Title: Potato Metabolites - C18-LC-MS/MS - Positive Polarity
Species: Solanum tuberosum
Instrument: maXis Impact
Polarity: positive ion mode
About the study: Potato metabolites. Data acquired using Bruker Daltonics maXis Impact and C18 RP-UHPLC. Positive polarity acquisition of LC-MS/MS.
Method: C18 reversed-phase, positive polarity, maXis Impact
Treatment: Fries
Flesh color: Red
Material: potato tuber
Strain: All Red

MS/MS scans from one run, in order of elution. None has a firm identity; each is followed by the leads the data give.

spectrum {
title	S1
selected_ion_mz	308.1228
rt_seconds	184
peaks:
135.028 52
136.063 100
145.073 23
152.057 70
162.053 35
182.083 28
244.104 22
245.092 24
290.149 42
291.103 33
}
Ion formula probably C14H18N3O5+. This scan alone may not settle the call.

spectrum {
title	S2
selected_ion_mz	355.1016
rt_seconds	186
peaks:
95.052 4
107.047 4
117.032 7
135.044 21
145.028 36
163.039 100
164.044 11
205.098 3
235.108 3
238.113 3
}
Ion C16H19O9+, likely [M+H]+ of C16H18O9; structure open.
Fragment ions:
m/z 135.044 C8H7O2+
m/z 145.028 C9H5O2+
m/z 163.039 C9H7O3+

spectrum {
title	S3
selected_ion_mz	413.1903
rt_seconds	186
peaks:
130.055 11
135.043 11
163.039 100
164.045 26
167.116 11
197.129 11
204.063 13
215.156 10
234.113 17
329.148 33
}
Ion C19H29N2O8+, likely [M+H]+ of C19H28N2O8; structure open. Likely class: Cinnamic acids and derivatives. This scan alone may not settle the call.
Structure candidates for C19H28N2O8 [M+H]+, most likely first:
O=C(C=Cc1ccc(O)c(O)c1)NCCCCNCC(=O)C(O)C(O)C(O)CO (in silico) (15%)
other (85%)
Fragment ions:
m/z 163.039 C9H7O3+
m/z 197.129 C10H17N2O2+
m/z 234.113 C13H16NO3+
m/z 329.148 C18H21N2O4+ (CH8O4 lost)

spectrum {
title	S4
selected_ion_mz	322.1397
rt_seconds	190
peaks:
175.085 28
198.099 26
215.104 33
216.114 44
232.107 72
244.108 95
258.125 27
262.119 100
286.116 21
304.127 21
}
Ion formula probably C15H20N3O5+.
Structure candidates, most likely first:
OCC1OC(c2coc3c(N4CCCC4)ncnc23)C(O)C1O as [M+H]+ (26%)
CC(=O)Nc1ccc(NC(C)=O)c(NC2OCC(O)C(O)C2O)c1 as [M+H-H2O]+ (16%)
OCC1OC(c2nc(N3CCCC3)c3occc3n2)C(O)C1O as [M+H]+ (5%)
other (53%)
Fragment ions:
m/z 198.099 C9H14N2O3+•
m/z 215.104 C12H13N3O+•
m/z 232.107 C12H14N3O2+ (C3H6O3 lost)
m/z 244.108 C13H14N3O2+ (C2H6O3 lost)
m/z 258.125 C14H16N3O2+ (CH2O2 + H2O lost)
m/z 262.119 C13H16N3O3+ (C2H4O2 lost)
m/z 286.116 C15H16N3O3+ (2 H2O lost)
m/z 304.127 C15H18N3O4+ (H2O lost)

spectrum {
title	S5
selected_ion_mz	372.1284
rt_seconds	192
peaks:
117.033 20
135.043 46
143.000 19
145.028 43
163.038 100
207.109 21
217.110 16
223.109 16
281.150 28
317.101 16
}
The ion is C16H22NO9+.

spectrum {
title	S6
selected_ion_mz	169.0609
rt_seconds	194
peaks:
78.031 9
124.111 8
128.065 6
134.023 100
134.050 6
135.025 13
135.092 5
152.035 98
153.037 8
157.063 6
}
Ion formula probably C7H9N2O3+. This spectrum alone may not be enough to confirm it.
Structure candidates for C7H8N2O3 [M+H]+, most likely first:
3-hydrazinyl-4-hydroxybenzoic acid, NNc1cc(C(=O)O)ccc1O (11%)
5-hydrazinyl-2-hydroxybenzoic acid, NNc1ccc(O)c(C(=O)O)c1 (4%)
NNc1c(O)cccc1C(=O)O (in silico) (3%)
3-hydrazinyl-2-hydroxybenzoic acid, NNc1cccc(C(=O)O)c1O (3%)
other (79%)
Fragment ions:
m/z 134.023 C7H4NO2+ (H2O + NH3 lost)
m/z 152.035 C7H6NO3+ (NH3 lost)

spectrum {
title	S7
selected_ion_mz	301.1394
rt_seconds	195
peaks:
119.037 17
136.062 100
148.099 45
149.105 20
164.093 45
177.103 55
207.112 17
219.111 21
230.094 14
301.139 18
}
Candidate ion formulas, none certain: C13H21N2O6+ (score 0.25, explains 77%).

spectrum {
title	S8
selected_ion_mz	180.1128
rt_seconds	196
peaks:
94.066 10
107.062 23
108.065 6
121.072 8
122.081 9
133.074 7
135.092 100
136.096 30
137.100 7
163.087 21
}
Ion formula probably C9H14N3O+. This spectrum alone may not be enough to confirm it.
Fragment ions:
m/z 94.066 C6H8N+ (C3H6N2O lost)
m/z 135.092 C8H11N2+ (CH3NO lost)
m/z 163.087 C9H11N2O+ (NH3 lost)

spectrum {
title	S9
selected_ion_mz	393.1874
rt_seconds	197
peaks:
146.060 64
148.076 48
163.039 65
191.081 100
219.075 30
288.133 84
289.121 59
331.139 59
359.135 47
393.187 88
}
No confident match or formula.

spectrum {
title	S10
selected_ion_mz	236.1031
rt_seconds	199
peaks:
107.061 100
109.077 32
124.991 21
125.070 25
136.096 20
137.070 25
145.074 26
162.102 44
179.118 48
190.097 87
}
Ion C11H14N3O3+, likely [M+H]+ of C11H13N3O3; structure open.
Fragment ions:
m/z 107.061 C6H7N2+
m/z 109.077 C6H9N2+
m/z 125.070 C6H9N2O+
m/z 137.070 C7H9N2O+ (C4H5NO2 lost)
m/z 162.102 C9H12N3+ (C2H2O3 lost)
m/z 190.097 C10H12N3O+ (CH2O2 lost)

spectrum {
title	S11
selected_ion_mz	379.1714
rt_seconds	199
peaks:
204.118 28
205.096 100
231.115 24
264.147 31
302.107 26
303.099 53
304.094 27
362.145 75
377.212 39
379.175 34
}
Ion C16H23N6O5+, likely [M+H]+ of C16H22N6O5; structure open. This scan alone may not settle the call.
Fragment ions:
m/z 205.096 C11H13N2O2+
m/z 304.094 C14H14N3O5+ (C2H9N3 lost)
m/z 362.145 C16H20N5O5+ (NH3 lost)
m/z 379.175 C16H23N6O5+ (precursor)

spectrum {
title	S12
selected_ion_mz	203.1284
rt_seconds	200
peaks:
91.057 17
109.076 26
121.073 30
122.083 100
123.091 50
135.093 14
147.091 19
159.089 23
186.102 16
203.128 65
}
Precursor loses NH3 to 186.102. Candidate ion formulas, none certain: C11H15N4+ (score 0.91, explains 44%). The first would be C11H14N4 as [M+H]+. Under C11H15N4+: main product ions: 186.102 C11H12N3+, 147.091 C9H11N2+, 123.091 C7H11N2+, 109.076 C6H9N2+.

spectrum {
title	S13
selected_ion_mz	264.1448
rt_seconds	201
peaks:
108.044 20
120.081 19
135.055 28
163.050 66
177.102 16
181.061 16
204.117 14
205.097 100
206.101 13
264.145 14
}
Ion formula probably C12H18N5O2+.
Fragment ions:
m/z 108.044 C6H6NO+
m/z 120.081 C8H10N+
m/z 135.055 C7H7N2O+
m/z 163.050 C8H7N2O2+
m/z 177.102 C10H13N2O+ (C2H5N3O lost)
m/z 205.097 C11H13N2O2+ (CH5N3 lost)
m/z 264.145 C12H18N5O2+ (precursor)

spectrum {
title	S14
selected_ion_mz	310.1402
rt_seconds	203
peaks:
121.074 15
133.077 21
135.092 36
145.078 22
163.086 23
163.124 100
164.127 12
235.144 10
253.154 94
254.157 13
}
Unassigned.

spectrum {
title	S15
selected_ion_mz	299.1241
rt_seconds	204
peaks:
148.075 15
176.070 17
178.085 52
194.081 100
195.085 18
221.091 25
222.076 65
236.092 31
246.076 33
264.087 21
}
Ion formula probably C13H19N2O6+.
Fragment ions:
m/z 148.075 C9H10NO+
m/z 176.070 C10H10NO2+
m/z 178.085 C10H12NO2+
m/z 194.081 C10H12NO3+
m/z 221.091 C11H13N2O3+ (C2H6O3 lost)
m/z 222.076 C11H12NO4+ (C2H7NO2 lost)
m/z 236.092 C12H14NO4+ (CH5NO2 lost)
m/z 246.076 C13H12NO4+ (2 H2O + NH3 lost)
m/z 264.087 C13H14NO5+ (H2O + NH3 lost)

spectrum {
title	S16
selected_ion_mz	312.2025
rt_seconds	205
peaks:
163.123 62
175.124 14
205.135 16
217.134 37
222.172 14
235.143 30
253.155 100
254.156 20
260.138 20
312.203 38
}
Ion formula probably C14H26N5O3+.
Fragment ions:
m/z 163.123 C10H15N2+
m/z 175.124 C11H15N2+
m/z 217.134 C13H17N2O+ (CH9N3O2 lost)
m/z 222.172 C11H20N5+ (C3H6O3 lost)
m/z 235.143 C13H19N2O2+ (CH7N3O lost)
m/z 253.155 C13H21N2O3+ (CH5N3 lost)
m/z 312.203 C14H26N5O3+ (precursor)

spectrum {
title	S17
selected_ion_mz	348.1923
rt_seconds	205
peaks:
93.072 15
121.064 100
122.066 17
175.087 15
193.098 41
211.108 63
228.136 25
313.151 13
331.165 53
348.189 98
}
Ion C18H26N3O4+, likely [M+H]+ of C18H25N3O4; structure open.
Fragment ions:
m/z 121.064 C8H9O+
m/z 175.087 C10H11N2O+
m/z 193.098 C10H13N2O2+
m/z 211.108 C10H15N2O3+
m/z 331.165 C18H23N2O4+ (NH3 lost)
m/z 348.189 C18H26N3O4+ (precursor)

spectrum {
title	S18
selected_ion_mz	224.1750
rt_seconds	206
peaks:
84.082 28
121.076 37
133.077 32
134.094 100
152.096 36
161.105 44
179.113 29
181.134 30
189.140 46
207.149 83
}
Precursor loses NH3 to 207.149. Fragments with one fitting formula: 121.076 C7H9N2+.

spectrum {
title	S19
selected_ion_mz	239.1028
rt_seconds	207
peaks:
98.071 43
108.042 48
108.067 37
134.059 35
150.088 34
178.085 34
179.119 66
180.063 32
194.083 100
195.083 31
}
Ion formula probably C11H15N2O4+. This scan alone may not settle the call.

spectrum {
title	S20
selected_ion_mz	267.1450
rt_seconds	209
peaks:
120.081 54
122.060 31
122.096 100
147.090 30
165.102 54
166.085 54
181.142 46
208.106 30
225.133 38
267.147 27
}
Ion C12H19N4O3+, likely [M+H]+ of C12H18N4O3; structure open.
Fragment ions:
m/z 120.081 C8H10N+
m/z 122.060 C7H8NO+
m/z 122.096 C8H12N+
m/z 165.102 C9H13N2O+
m/z 166.085 C9H12NO2+
m/z 208.106 C10H14N3O2+ (C2H5NO lost)
m/z 225.133 C10H17N4O2+ (C2H2O lost)
m/z 267.147 C12H19N4O3+ (precursor)

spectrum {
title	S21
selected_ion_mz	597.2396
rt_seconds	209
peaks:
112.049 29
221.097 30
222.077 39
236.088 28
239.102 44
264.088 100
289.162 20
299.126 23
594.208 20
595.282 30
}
Ion formula probably C26H37N4O12+. This scan alone may not settle the call.
Fragment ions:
m/z 112.049 C4H6N3O+
m/z 221.097 C16H13O+
m/z 222.077 C11H12NO4+
m/z 236.088 C7H14N3O6+
m/z 239.102 C11H15N2O4+
m/z 264.088 C13H14NO5+

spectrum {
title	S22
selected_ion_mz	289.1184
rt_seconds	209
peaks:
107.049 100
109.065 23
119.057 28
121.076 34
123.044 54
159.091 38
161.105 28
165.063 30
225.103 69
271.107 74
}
[M+H]+ of C15H16N2O4; best candidate, uncertain: Apaziquone, Cn1c(C=CCO)c(CO)c2c1C(=O)C=C(N1CC1)C2=O.
Structure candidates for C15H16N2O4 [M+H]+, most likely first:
Apaziquone, Cn1c(C=CCO)c(CO)c2c1C(=O)C=C(N1CC1)C2=O (66%)
other (34%)
Fragment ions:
m/z 107.049 C7H7O+
m/z 109.065 C7H9O+
m/z 121.076 C7H9N2+
m/z 123.044 C7H7O2+
m/z 159.091 C10H11N2+
m/z 225.103 C14H13N2O+ (CH2O2 + H2O lost)
m/z 271.107 C15H15N2O3+ (H2O lost)

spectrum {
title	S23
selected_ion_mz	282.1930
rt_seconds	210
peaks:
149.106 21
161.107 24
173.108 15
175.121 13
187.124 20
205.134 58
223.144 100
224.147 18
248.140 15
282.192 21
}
Ion formula probably C13H24N5O2+.
Fragment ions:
m/z 149.106 C9H13N2+
m/z 161.107 C10H13N2+
m/z 173.108 C11H13N2+
m/z 187.124 C12H15N2+ (CH9N3O2 lost)
m/z 205.134 C12H17N2O+ (CH7N3O lost)
m/z 223.144 C12H19N2O2+ (CH5N3 lost)
m/z 282.192 C13H24N5O2+ (precursor)

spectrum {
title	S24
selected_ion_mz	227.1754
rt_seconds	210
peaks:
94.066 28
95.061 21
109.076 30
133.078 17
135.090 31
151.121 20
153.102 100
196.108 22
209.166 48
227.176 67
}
Ion C12H23N2O2+, likely [M+H]+ of C12H22N2O2; structure open.
Fragment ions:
m/z 94.066 C6H8N+
m/z 95.061 C5H7N2+
m/z 109.076 C6H9N2+
m/z 153.102 C8H13N2O+ (C4H10O lost)
m/z 209.166 C12H21N2O+ (H2O lost)
m/z 227.176 C12H23N2O2+ (precursor)

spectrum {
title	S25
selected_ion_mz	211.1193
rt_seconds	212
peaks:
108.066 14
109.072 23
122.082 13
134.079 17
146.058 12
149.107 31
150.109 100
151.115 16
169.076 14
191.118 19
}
Fragments with one fitting formula: 149.107 C9H13N2+.

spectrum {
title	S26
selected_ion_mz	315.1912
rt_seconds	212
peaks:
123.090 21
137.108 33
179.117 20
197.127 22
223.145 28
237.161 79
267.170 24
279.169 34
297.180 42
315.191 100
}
Ion formula probably C15H27N2O5+. This scan alone may not settle the call.
Fragment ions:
m/z 137.108 C8H13N2+
m/z 179.117 C10H15N2O+
m/z 197.127 C10H17N2O2+
m/z 223.145 C12H19N2O2+ (C3H8O3 lost)
m/z 237.161 C13H21N2O2+ (C2H6O3 lost)
m/z 267.170 C14H23N2O3+ (CH4O2 lost)
m/z 279.169 C15H23N2O3+ (2 H2O lost)
m/z 297.180 C15H25N2O4+ (H2O lost)
m/z 315.191 C15H27N2O5+ (precursor)

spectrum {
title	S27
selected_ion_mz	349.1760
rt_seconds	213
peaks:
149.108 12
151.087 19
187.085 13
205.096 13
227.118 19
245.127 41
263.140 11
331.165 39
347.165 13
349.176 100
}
Precursor loses H2O to 331.165. Candidate ion formulas, none certain: C18H25N2O5+ (score 0.69, explains 83%). The first would be C18H24N2O5 as [M+H]+. Under C18H25N2O5+: fragments: 331.165 C18H23N2O4+, 263.140 C14H19N2O3+, 245.127 C14H17N2O2+, 227.118 C14H15N2O+, 205.096 C11H13N2O2+, 187.085 C11H11N2O+, 151.087 C8H11N2O+, 149.108 C9H13N2+.

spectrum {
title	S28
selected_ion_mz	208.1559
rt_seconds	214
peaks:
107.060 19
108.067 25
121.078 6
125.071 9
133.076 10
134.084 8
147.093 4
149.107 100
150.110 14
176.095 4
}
Ion formula probably C10H18N5+. This spectrum alone may not be enough to confirm it.
Fragment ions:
m/z 107.060 C6H7N2+
m/z 108.067 C6H8N2+•
m/z 133.076 C8H9N2+ (C2H9N3 lost)
m/z 149.107 C9H13N2+ (CH5N3 lost)

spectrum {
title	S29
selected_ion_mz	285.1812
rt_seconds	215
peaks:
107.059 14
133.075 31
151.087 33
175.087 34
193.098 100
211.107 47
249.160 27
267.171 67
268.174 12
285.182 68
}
Ion formula probably C14H25N2O4+.
Fragment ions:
m/z 107.059 C6H7N2+
m/z 133.075 C8H9N2+
m/z 151.087 C8H11N2O+
m/z 211.107 C10H15N2O3+ (C4H10O lost)
m/z 249.160 C14H21N2O2+ (2 H2O lost)
m/z 267.171 C14H23N2O3+ (H2O lost)
m/z 285.182 C14H25N2O4+ (precursor)

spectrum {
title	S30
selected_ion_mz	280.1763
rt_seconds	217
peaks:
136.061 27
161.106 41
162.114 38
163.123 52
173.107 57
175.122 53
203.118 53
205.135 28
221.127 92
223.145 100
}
Fragments with one fitting formula: 163.123 C10H15N2+.

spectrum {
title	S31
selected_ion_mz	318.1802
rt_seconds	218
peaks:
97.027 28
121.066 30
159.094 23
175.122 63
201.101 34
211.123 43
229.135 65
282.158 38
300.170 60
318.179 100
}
Precursor loses H2O to 300.170, 2 H2O to 282.158. Fragments with one fitting formula: 121.066 C8H9O+.

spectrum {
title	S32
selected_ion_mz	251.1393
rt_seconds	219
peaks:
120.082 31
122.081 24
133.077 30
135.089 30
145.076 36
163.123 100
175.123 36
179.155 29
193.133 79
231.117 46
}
[M+H]+ of C13H18N2O3; best candidate, uncertain: Caffeoyl putrescin, NCCCCNC(=O)C=Cc1ccc(O)c(O)c1. This scan alone may not settle the call.
Structure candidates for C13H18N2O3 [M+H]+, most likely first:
Caffeoyl putrescin, NCCCCNC(=O)C=Cc1ccc(O)c(O)c1 (56%)
other (44%)
Fragment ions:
m/z 120.082 C8H10N+
m/z 122.081 C4H12NO3+
m/z 133.077 C8H9N2+
m/z 145.076 C9H9N2+
m/z 163.123 C10H15N2+ (C3H4O3 lost)
m/z 175.123 C11H15N2+ (C2H4O3 lost)
m/z 179.155 C11H19N2+ (C2O3 lost)
m/z 193.133 C11H17N2O+ (C2H2O2 lost)

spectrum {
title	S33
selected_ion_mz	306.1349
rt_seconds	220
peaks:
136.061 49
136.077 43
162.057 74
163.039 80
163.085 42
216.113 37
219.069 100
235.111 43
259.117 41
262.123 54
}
The ion is C16H20NO5+. This scan alone may not settle the call. Some main peaks are unassigned, so the spectrum may be mixed.

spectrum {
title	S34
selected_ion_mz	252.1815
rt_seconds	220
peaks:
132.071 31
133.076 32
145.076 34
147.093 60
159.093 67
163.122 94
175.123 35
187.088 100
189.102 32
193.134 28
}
The ion is C12H22N5O+. This scan alone may not settle the call.
